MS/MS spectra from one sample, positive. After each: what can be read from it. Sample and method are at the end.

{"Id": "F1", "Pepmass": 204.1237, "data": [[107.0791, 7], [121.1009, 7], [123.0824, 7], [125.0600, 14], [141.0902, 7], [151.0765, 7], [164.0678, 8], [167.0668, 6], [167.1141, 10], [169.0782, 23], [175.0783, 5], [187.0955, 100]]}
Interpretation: Tentative composition C9H18NO4+. Retention time: 2.3 min.
Peak assignments: 187.0955: C9H15O4+; 151.0765: C9H11O2+; 141.0902: C8H13O2+; 125.0600: C7H9O2+

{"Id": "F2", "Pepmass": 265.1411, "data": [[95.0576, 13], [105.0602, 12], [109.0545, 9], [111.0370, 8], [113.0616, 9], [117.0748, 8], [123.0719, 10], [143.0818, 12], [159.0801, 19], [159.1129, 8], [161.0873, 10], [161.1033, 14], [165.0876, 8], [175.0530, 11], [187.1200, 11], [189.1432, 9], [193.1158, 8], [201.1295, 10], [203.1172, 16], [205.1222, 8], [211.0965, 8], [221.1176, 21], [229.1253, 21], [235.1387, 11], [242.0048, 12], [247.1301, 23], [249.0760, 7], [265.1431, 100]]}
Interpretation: The ion is C15H21O4+. A better scan would help confirm this. Retention time: 2.1 min.

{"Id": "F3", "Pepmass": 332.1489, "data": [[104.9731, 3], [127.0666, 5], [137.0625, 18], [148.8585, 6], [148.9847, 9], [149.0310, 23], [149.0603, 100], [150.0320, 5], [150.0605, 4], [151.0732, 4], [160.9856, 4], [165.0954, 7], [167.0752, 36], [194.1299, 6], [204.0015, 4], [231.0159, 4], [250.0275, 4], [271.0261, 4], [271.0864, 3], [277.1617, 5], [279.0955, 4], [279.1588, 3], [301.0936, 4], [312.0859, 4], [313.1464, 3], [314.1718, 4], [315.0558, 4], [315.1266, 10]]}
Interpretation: Tentative composition C18H22NO5+. A better scan would help confirm this. Retention time: 2.1 min.
Peak assignments: 149.0603: C9H9O2+

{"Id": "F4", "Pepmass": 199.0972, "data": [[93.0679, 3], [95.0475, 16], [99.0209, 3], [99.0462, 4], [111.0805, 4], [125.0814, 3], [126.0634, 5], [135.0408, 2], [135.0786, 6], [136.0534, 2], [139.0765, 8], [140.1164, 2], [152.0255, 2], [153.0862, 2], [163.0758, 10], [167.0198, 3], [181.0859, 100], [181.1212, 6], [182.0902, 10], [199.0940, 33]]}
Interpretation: The ion is C10H15O4+. A better scan would help confirm this. Retention time: 2.2 min.
Peak assignments: 181.0859: C10H13O3+; 163.0758: C10H11O2+; 139.0765: C8H11O2+; 111.0805: C7H11O+; 95.0475: C6H7O+

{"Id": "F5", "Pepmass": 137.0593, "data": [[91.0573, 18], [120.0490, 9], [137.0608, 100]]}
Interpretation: The ion is C8H9O2+. A better scan would help confirm this. Retention time: 2.2 min.

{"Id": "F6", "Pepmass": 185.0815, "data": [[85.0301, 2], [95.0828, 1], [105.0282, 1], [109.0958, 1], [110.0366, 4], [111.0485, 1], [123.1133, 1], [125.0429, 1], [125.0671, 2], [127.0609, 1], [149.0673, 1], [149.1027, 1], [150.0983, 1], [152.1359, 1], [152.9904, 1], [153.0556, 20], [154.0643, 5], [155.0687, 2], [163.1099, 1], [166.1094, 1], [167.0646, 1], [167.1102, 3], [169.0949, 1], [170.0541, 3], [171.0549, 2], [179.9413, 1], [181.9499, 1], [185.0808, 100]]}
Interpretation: Ion C9H13O4+, likely [M+H]+ of C9H12O4; structure open. Retention time: 2.2 min.
Structure candidates for C9H12O4 [M+H]+, most likely first: 3,4,5-Trimethoxyphenol, COc1cc(O)cc(OC)c1OC 0.09; 2,4,5-trimethoxyphenol, COc1cc(OC)c(OC)cc1O 0.06; 2,4,6-Trimethoxyphenol, COc1cc(OC)c(O)c(OC)c1 0.05; not listed 0.80
Peak assignments: 185.0808: C9H13O4+ precursor; 153.0556: C8H9O3+; 85.0301: C4H5O2+

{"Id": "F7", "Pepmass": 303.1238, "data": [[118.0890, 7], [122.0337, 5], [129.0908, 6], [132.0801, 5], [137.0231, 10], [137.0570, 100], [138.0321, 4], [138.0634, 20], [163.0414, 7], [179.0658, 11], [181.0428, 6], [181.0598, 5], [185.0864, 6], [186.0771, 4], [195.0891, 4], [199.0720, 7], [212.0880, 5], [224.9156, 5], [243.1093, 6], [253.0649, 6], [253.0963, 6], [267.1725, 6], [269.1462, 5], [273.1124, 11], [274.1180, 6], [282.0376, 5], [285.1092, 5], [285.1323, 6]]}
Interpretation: Tentative composition C17H19O5+. A better scan would help confirm this. Some main peaks are unassigned, so the spectrum may be mixed. Retention time: 2.1 min.

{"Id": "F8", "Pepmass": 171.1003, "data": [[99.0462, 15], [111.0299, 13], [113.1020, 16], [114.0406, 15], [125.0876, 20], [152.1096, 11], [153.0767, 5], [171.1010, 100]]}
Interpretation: The ion is C9H15O3+. A better scan would help confirm this. Retention time: 2.2 min.

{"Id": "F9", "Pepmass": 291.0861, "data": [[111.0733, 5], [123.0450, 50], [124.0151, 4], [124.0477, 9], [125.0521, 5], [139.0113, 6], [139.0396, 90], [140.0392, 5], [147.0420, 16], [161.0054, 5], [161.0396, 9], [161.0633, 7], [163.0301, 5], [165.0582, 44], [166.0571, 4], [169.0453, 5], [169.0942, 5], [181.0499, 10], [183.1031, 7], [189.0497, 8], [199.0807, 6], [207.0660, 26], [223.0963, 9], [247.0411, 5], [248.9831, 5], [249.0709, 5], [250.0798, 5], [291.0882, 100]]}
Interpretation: Ion C15H15O6+, likely [M+H]+ of C15H14O6; structure open. A better scan would help confirm this. Retention time: 2.0 min.
Structure candidates for C15H14O6 [M+H]+, most likely first: epicatechin, Oc1cc(O)c2c(c1)OC(c1ccc(O)c(O)c1)C(O)C2 0.29; 3`,4,4`,5,7-Pentahydroxyflavan, Oc1cc(O)c2c(c1)OC(c1ccc(O)c(O)c1)CC2O 0.08; not listed 0.63
Peak assignments: 291.0882: C15H15O6+ precursor; 207.0660: C11H11O4+; 181.0499: C9H9O4+; 139.0396: C7H7O3+; 123.0450: C7H7O2+

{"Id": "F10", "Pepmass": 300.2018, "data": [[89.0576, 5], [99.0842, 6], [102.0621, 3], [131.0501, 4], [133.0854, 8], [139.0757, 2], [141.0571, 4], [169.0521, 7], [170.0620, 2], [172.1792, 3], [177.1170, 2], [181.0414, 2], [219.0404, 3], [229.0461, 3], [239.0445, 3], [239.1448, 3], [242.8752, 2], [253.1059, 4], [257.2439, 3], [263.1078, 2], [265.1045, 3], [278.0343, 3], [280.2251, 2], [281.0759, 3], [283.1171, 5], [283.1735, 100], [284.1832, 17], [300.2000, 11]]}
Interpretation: Tentative composition C12H30NO7+. This ion alone may not settle the call. Retention time: 2.1 min.
Peak assignments: 300.2000: C12H30NO7+ precursor; 283.1735: C12H27O7+; 133.0854: C6H13O3+

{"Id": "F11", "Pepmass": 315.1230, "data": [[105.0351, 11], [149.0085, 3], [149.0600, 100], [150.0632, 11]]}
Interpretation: [M+H]+ of C18H18O5, probably Diethylene glycol dibenzoate, O=C(OCCOCCOC(=O)c1ccccc1)c1ccccc1. A better scan would help confirm this. Retention time: 2.0 min.
Structure candidates for C18H18O5 [M+H]+, most likely first: Diethylene glycol dibenzoate, O=C(OCCOCCOC(=O)c1ccccc1)c1ccccc1 0.86; not listed 0.14
Peak assignments: 149.0600: C9H9O2+; 105.0351: C7H5O+ benzoyl

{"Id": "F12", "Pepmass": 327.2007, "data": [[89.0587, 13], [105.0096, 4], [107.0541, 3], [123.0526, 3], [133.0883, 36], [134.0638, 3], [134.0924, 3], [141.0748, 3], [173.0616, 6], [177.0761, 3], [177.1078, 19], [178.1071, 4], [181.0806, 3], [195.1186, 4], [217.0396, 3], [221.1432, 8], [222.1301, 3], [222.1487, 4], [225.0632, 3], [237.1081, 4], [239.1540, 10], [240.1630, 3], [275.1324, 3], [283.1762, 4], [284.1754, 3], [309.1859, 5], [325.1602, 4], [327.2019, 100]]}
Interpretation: Tentative composition C14H31O8+. Retention time: 2.3 min.

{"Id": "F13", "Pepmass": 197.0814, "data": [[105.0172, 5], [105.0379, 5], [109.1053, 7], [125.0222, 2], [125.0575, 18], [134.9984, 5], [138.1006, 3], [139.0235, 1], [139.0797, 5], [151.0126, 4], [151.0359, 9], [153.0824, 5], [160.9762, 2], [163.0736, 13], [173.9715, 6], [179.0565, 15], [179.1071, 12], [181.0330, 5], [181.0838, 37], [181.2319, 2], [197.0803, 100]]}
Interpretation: Tentative composition C10H13O4+. A better scan would help confirm this. Retention time: 2.2 min.

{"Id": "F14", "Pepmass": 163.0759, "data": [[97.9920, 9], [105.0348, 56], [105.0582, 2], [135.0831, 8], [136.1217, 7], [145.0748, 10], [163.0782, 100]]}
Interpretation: Tentative formulas, best first: C10H11O2+, score 0.44. Retention time: 2.1 min.

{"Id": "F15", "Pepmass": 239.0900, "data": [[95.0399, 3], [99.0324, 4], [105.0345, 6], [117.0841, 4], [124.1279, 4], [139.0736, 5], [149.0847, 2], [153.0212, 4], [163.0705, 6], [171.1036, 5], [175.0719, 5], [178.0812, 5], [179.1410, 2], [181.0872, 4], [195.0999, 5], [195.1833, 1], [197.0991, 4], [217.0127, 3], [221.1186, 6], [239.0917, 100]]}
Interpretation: Tentative composition C12H15O5+. A better scan would help confirm this. Retention time: 2.3 min.

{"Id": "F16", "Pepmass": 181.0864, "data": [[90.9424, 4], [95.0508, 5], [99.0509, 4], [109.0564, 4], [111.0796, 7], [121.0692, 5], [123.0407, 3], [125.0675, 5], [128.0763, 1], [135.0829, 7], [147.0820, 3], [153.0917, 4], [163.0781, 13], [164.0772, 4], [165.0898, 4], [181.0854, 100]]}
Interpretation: Tentative composition C10H13O3+. Retention time: 2.2 min.

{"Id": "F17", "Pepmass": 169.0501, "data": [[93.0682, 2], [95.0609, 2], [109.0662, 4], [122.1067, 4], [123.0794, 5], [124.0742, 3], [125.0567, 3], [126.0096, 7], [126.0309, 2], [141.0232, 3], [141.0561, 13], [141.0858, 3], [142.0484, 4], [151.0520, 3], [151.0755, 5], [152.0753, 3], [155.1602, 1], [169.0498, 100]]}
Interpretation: The ion is C8H9O4+. A better scan would help confirm this. Retention time: 2.0 min.

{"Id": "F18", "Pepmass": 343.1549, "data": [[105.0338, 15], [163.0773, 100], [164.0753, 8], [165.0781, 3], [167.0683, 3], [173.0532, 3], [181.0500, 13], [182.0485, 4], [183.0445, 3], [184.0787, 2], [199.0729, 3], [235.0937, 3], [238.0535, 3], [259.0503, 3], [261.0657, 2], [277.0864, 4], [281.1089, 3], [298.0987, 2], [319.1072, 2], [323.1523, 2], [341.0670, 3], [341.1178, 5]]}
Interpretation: The ion is C20H23O5+. A better scan would help confirm this. Some main peaks are unassigned, so the spectrum may be mixed. Retention time: 2.0 min.

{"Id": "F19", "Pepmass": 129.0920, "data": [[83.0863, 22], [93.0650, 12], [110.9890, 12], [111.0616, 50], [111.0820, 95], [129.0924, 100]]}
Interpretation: Ion C7H13O2+, likely [M+H]+ of C7H12O2; structure open. A better scan would help confirm this. Retention time: 2.2 min.
Structure candidates for C7H12O2 [M+H]+, most likely first: 2-heptenoic acid, CCCCC=CC(=O)O 0.23; 5-propyloxolan-2-one, CCCC1CCC(=O)O1 0.09; CC1CCC(=O)OC1C 0.05; 3-Methyl-2-hexenoic acid, CCCC(C)=CC(=O)O 0.03; not listed 0.60
Peak assignments: 129.0924: C7H13O2+ precursor; 111.0820: C7H11O+; 83.0863: C6H11+

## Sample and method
Organism or sample type: Homo sapiens
Acquired on: maXis
Sample metadata: treatment: decomposition of donor body outdoors; extract: 80% methanol; method: reverse phase C18, positive ESI, maXis II; material: skin swab; clinical group: deceased
Data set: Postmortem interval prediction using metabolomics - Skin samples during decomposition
